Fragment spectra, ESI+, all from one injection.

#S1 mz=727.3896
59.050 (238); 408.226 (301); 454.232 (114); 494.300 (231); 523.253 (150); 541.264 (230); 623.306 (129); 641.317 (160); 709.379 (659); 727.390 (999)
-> No confident match or formula. RT 11.3 min.

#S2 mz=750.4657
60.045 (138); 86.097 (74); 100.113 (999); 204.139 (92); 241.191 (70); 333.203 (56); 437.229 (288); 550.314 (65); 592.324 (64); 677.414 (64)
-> Small ions: 100.113 C6H14N+, 86.097 C5H12N+. RT 11.3 min.

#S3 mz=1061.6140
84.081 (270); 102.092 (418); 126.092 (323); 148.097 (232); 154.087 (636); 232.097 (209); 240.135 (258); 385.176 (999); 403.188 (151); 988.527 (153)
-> Small ions: 154.087 C8H12NO2+, 148.097 C6H14NO3+, 126.092 C7H12NO+, 102.092 C5H12NO+, 84.081 C5H10N+. Often a marker: 84.081 (lysine or pipecolate immonium); isomers are possible. RT 11.3 min.

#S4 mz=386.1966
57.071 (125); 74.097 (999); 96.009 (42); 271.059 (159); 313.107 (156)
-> Formula candidates: C22H28NO5+ 0.44. Small ions: 74.097 C4H12N+. RT 11.3 min.

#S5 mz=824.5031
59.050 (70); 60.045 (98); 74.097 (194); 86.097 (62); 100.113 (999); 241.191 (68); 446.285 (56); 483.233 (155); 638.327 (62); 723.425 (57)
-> Small ions: 100.113 C6H14N+, 86.097 C5H12N+, 74.097 C4H12N+, 59.050 C3H7O+. RT 11.4 min.

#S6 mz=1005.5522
84.081 (328) (C5H10N+); 102.092 (450) (C5H12NO+); 126.092 (331) (C7H12NO+); 127.087 (147) (C6H11N2O+); 148.098 (291) (C6H14NO3+); 154.087 (691) (C8H12NO2+); 232.097 (191) (C11H12N4O2+•); 240.134 (159) (C11H18N3O3+); 385.177 (999) (C21H25N2O5+); 403.187 (190)
-> [M+NH4]+ of C48H73N7O15; a weak lead is FR2, C=C1C(=O)NC(C)C(=O)N(C)C(C)C(=O)NC(C(OC(=O)C(NC(C)=O)C(O)C(C)C)C(C)C)C(=O)N(C)C(C(C)OC)C(=O)OC(C(C)C)C(NC(C)=O)C(=O)OC(Cc2ccccc2)C(=O)N1C or something close to it. RT 11.4 min.
Ranked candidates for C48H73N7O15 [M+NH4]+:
FR2, C=C1C(=O)NC(C)C(=O)N(C)C(C)C(=O)NC(C(OC(=O)C(NC(C)=O)C(O)C(C)C)C(C)C)C(=O)N(C)C(C(C)OC)C(=O)OC(C(C)C)C(NC(C)=O)C(=O)OC(Cc2ccccc2)C(=O)N1C: 34%
other: 66%

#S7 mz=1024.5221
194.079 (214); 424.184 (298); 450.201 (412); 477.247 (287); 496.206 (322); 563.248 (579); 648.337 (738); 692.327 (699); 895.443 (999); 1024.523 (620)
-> Ion formula C49H75N7NaO15+; adduct and structure open. This ion alone may not settle the call. RT 11.4 min.

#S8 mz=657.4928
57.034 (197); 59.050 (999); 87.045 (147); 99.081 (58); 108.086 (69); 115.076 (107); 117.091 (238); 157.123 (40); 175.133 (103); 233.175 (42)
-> Small ions: 117.091 C6H13O2+, 115.076 C6H11O2+, 99.081 C6H11O+, 87.045 C4H7O2+. RT 11.5 min.

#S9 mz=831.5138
59.050 (761) (C3H7O+); 70.066 (398) (C4H8N+); 100.113 (738) (C6H14N+); 134.097 (536) (C9H12N+); 162.092 (999) (C10H12NO+); 169.097 (429) (C8H13N2O2+); 190.087 (959) (C11H12NO2+); 259.144 (374) (C15H19N2O2+); 275.176 (353) (C16H23N2O2+); 372.229 (544) (C21H30N3O3+)
-> C45H67N8O7+; most likely C45H63N7O7 as [M+NH4]+. No structure assigned. RT 11.5 min.
Ranked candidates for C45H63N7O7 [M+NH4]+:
Lingaoamide, CCC(C)C1NC(=O)C(Cc2ccccc2)N(C)C(=O)C2CCCN2C(=O)C(C)NC(=O)C2CCCN2C(=O)C(Cc2ccccc2)NC(=O)C(CC(C)C)N(C)C1=O: 20%
other: 80%

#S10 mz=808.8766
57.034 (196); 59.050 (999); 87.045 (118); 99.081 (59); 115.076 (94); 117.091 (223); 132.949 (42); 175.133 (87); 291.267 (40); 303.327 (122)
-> Small ions: 115.076 C6H11O2+, 99.081 C6H11O+, 87.045 C4H7O2+. RT 11.5 min.

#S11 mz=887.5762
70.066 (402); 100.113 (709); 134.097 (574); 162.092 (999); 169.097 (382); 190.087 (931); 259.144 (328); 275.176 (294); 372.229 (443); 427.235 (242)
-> Small ions: 169.097 C8H13N2O2+, 162.092 C10H12NO+, 134.097 C9H12N+, 100.113 C6H14N+, 70.066 C4H8N+. Often a marker: 70.066 (proline immonium); isomers are possible. RT 11.5 min.

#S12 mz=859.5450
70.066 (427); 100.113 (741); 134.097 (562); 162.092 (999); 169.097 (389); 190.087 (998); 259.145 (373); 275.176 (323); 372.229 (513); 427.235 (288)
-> Small ions: 169.097 C8H13N2O2+, 162.092 C10H12NO+, 134.097 C9H12N+, 100.113 C6H14N+, 70.066 C4H8N+. Often a marker: 70.066 (proline immonium); isomers are possible. RT 11.5 min.

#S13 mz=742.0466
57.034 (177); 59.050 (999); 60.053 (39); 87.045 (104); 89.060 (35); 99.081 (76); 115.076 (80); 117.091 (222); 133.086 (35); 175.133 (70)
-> Small ions: 117.091 C6H13O2+, 115.076 C6H11O2+, 99.081 C6H11O+, 87.045 C4H7O2+. RT 11.5 min.

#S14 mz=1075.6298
84.081 (269) (C5H10N+); 102.092 (355) (C5H12NO+); 126.092 (297) (C7H12NO+); 127.087 (135) (C6H11N2O+); 148.097 (264) (C6H14NO3+); 154.086 (524) (C8H12NO2+); 232.097 (201) (C13H14NO3+); 240.135 (278) (C11H18N3O3+); 385.176 (999); 403.187 (162)
-> [M+NH4]+ of C53H83N7O15; a weak lead is C=C1C(=O)NC(C)C(=O)N(C)C(C)C(=O)NC(C(OC(=O)C(NC(=O)CC)C(OC(C)(C)C)C(C)C)C(C)C)C(=O)N(C)C(C(C)OC)C(=O)OC(C(C)C)C(NC(C)=O)C(=O)OC(Cc2ccccc2)C(=O)N1C or something close to it. Likely class: Peptidomimetics. RT 11.5 min.
Ranked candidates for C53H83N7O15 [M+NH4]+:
C=C1C(=O)NC(C)C(=O)N(C)C(C)C(=O)NC(C(OC(=O)C(NC(=O)CC)C(OC(C)(C)C)C(C)C)C(C)C)C(=O)N(C)C(C(C)OC)C(=O)OC(C(C)C)C(NC(C)=O)C(=O)OC(Cc2ccccc2)C(=O)N1C: 35%
other: 65%

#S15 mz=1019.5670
84.081 (328) (C5H10N+); 102.092 (410) (C5H12NO+); 126.092 (324) (C7H12NO+); 127.087 (150) (C6H11N2O+); 148.097 (269) (C6H14NO3+); 154.087 (586) (C8H12NO2+); 232.097 (229) (C13H14NO3+); 240.135 (225) (C11H18N3O3+); 385.176 (999); 403.187 (147)
-> Likely C=C1C(=O)NC(C)C(=O)N(C)C(C)C(=O)NC(C(OC(=O)C(NC(=O)CC)C(O)C(C)C)C(C)C)C(=O)N(C)C(C(C)OC)C(=O)OC(C(C)C)C(NC(C)=O)C(=O)OC(Cc2ccccc2)C(=O)N1C or a close isomer (C49H75N7O15, [M+NH4]+). RT 11.5 min.
Ranked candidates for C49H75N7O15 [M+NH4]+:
C=C1C(=O)NC(C)C(=O)N(C)C(C)C(=O)NC(C(OC(=O)C(NC(=O)CC)C(O)C(C)C)C(C)C)C(=O)N(C)C(C(C)OC)C(=O)OC(C(C)C)C(NC(C)=O)C(=O)OC(Cc2ccccc2)C(=O)N1C: 34%
other: 66%

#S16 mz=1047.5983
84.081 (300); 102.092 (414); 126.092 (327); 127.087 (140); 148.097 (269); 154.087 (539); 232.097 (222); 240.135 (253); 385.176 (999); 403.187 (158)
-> Small ions: 154.087 C8H12NO2+, 148.097 C6H14NO3+, 127.087 C6H11N2O+, 126.092 C7H12NO+, 102.092 C5H12NO+, 84.081 C5H10N+. Often a marker: 84.081 (lysine or pipecolate immonium); isomers are possible. RT 11.5 min.

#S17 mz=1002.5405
84.081 (479) (C5H10N+); 102.092 (549) (C5H12NO+); 116.071 (174) (C5H10NO2+); 126.092 (438) (C7H12NO+); 127.087 (204) (C6H11N2O+); 148.097 (316) (C6H14NO3+); 154.087 (752) (C8H12NO2+); 232.097 (279) (C13H14NO3+); 240.135 (213) (C11H18N3O3+); 385.176 (999)
-> Likely C=C1C(=O)NC(C)C(=O)N(C)C(C)C(=O)NC(C(OC(=O)C(NC(=O)CC)C(O)C(C)C)C(C)C)C(=O)N(C)C(C(C)OC)C(=O)OC(C(C)C)C(NC(C)=O)C(=O)OC(Cc2ccccc2)C(=O)N1C or a close isomer (C49H75N7O15, [M+H]+). RT 11.5 min.
Ranked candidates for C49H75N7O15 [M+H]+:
C=C1C(=O)NC(C)C(=O)N(C)C(C)C(=O)NC(C(OC(=O)C(NC(=O)CC)C(O)C(C)C)C(C)C)C(=O)N(C)C(C(C)OC)C(=O)OC(C(C)C)C(NC(C)=O)C(=O)OC(Cc2ccccc2)C(=O)N1C: 48%
C=C(C(=O)NC(C)C(=O)N(C)C(C)C(=O)NC(C(=O)N(C)C(C(=O)O)C(C)OC)C(OC(=O)C(NC(=O)CC)C(O)C(C)C)C(C)C)N(C)C(=O)C(Cc1ccccc1)OC(=O)C(=CC(C)C)NC(C)=O: 3%
other: 49%

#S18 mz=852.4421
60.053 (57); 87.045 (162) (C4H7O2+); 99.081 (64) (C6H11O+); 115.076 (87) (C6H11O2+); 117.092 (213) (C6H13O2+); 175.133 (49) (C9H19O3+); 267.185 (38) (C13H28KN2O+); 303.338 (76); 824.452 (90) (C44H63KN7O6+); 852.443 (999) (C45H63KN7O7+ precursor)
-> Ion formula probably C45H63KN7O7+. This ion alone may not settle the call. RT 11.5 min.

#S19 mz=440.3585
57.071 (205) (C4H9+); 71.086 (246) (C5H11+); 73.066 (43) (C4H9O+); 85.102 (196) (C6H13+); 87.045 (41) (C4H7O2+); 89.060 (999) (C4H9O2+); 99.117 (31); 133.086 (306) (C6H13O3+); 177.112 (85) (C8H17O4+); 198.991 (33)
-> [M+NH4]+ of C22H46O7; a weak lead is CCCCCCCCCCOCCOCCOCCOCCOCCOCCO or something close to it. Likely class: Organooxygen compounds. RT 11.6 min.
Ranked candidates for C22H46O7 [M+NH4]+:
CCCCCCCCCCOCCOCCOCCOCCOCCOCCO: 63%
CC(C)CCCCCCCOCCOCCOCCOCCOCCOCCO: 6%
other: 31%

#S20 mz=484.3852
57.071 (245) (C4H9+); 58.066 (92); 59.050 (66) (C3H7O+); 71.086 (333) (C5H11+); 73.066 (96) (C4H9O+); 85.102 (252) (C6H13+); 89.060 (999) (C4H9O2+); 133.086 (343) (C6H13O3+); 177.113 (74) (C8H17O4+); 303.323 (155)
-> [M+NH4]+ of C24H50O8; a weak lead is CCCCCCCCCCOCCOCCOCCOCCOCCOCCOCCO or something close to it. Likely class: Organooxygen compounds. RT 11.6 min.
Ranked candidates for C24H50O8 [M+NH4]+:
CCCCCCCCCCOCCOCCOCCOCCOCCOCCOCCO: 68%
other: 32%

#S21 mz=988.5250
84.081 (310) (C5H10N+); 102.092 (402) (C5H12NO+); 116.071 (137) (C5H10NO2+); 126.092 (334) (C7H12NO+); 148.097 (253) (C6H14NO3+); 154.087 (656) (C8H12NO2+); 232.098 (206) (C13H14NO3+); 240.135 (223) (C11H18N3O3+); 385.176 (999) (C21H25N2O5+); 403.187 (150) (C19H25N5O5+•)
-> Likely FR2, C=C1C(=O)NC(C)C(=O)N(C)C(C)C(=O)NC(C(OC(=O)C(NC(C)=O)C(O)C(C)C)C(C)C)C(=O)N(C)C(C(C)OC)C(=O)OC(C(C)C)C(NC(C)=O)C(=O)OC(Cc2ccccc2)C(=O)N1C or a close isomer (C48H73N7O15, [M+H]+). RT 11.6 min.
Ranked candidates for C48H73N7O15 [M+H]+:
FR2, C=C1C(=O)NC(C)C(=O)N(C)C(C)C(=O)NC(C(OC(=O)C(NC(C)=O)C(O)C(C)C)C(C)C)C(=O)N(C)C(C(C)OC)C(=O)OC(C(C)C)C(NC(C)=O)C(=O)OC(Cc2ccccc2)C(=O)N1C: 20%
C=C(C(=O)NC(C)C(=O)N(C)C(C)C(=O)NC(C(=O)N(C)C(C(=O)O)C(C)OC)C(OC(=O)C(NC(C)=O)C(O)C(C)C)C(C)C)N(C)C(=O)C(Cc1ccccc1)OC(=O)C(=CC(C)C)NC(C)=O: 5%
other: 75%

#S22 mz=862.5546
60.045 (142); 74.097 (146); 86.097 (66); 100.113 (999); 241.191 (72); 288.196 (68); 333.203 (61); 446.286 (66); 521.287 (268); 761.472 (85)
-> Small ions: 100.113 C6H14N+, 86.097 C5H12N+, 74.097 C4H12N+. RT 11.6 min.

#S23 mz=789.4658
58.066 (41) (C3H8N+); 59.050 (85) (C3H7O+); 60.045 (164) (C2H6NO+); 86.097 (74) (C5H12N+); 100.113 (999) (C6H14N+); 206.103 (42) (C8H16NO5+); 213.197 (42) (C12H25N2O+); 288.196 (69) (C18H26NO2+); 521.287 (211) (C27H41N2O8+); 634.369 (43)
-> C41H65N4O11+; most likely C41H64N4O11 as [M+H]+. No structure assigned. Likely class: Peptidomimetics. RT 11.6 min.

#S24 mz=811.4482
57.034 (214) (C3H5O+); 59.050 (999) (C3H7O+); 87.045 (123) (C4H7O2+); 115.076 (136) (C6H11O2+); 117.092 (233) (C6H13O2+); 303.331 (110); 492.284 (97) (C23H42NO10+); 578.355 (84); 793.432 (334); 811.451 (495) (C41H64N4NaO11+ precursor)
-> C41H64N4NaO11+; most likely C41H64N4O11 as [M+Na]+. No structure assigned. Likely class: Peptidomimetics. This ion alone may not settle the call. RT 11.7 min.

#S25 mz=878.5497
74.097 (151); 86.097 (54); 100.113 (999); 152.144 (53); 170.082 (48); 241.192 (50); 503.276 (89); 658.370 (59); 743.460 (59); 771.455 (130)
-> Small ions: 152.144 C10H18N+, 100.113 C6H14N+, 86.097 C5H12N+, 74.097 C4H12N+. RT 11.7 min.

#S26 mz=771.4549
60.045 (131) (C2H6NO+); 86.097 (66) (C5H12N+); 100.113 (999) (C6H14N+); 152.144 (124) (C10H18N+); 202.123 (50) (C13H16NO+); 272.150 (77) (C13H22NO5+); 385.234 (56) (C19H33N2O6+); 503.276 (151) (C27H39N2O7+); 616.360 (72) (C33H50N3O8+); 743.460 (60) (C40H63N4O9+)
-> Ion formula probably C41H63N4O10+. Likely class: Peptidomimetics. RT 11.7 min.

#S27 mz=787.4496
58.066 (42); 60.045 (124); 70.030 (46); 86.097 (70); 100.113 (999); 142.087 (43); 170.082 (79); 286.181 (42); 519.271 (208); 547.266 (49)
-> Small ions: 170.082 C8H12NO3+, 100.113 C6H14N+, 86.097 C5H12N+. RT 11.7 min.

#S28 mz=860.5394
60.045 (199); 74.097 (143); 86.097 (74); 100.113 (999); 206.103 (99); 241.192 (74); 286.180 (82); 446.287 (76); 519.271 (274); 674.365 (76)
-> Small ions: 100.113 C6H14N+, 86.097 C5H12N+, 74.097 C4H12N+. RT 11.7 min.

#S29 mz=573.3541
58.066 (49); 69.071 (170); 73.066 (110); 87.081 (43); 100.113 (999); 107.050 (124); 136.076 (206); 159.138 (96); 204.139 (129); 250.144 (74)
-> Formula candidates: C32H49N2O7+ 0.54. Assuming C32H49N2O7+: fragment formulas: 250.144 C14H20NO3+, 204.139 C13H18NO+, 159.138 C9H19O2+, 136.076 C8H10NO+, 107.050 C7H7O+, 100.113 C6H14N+, 87.081 C5H11O+, 73.066 C4H9O+, 69.071 C5H9+, 58.066 C3H8N+. RT 11.7 min.

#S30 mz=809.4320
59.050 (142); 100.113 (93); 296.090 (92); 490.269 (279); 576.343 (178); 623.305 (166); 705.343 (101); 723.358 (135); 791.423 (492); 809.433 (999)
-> Precursor loses H2O to 791.423. Small ions: 100.113 C6H14N+. RT 11.7 min.

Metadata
Instrument: Q Exactive HF
This injection: material: PAINS compound standards; run type: standard
Dataset: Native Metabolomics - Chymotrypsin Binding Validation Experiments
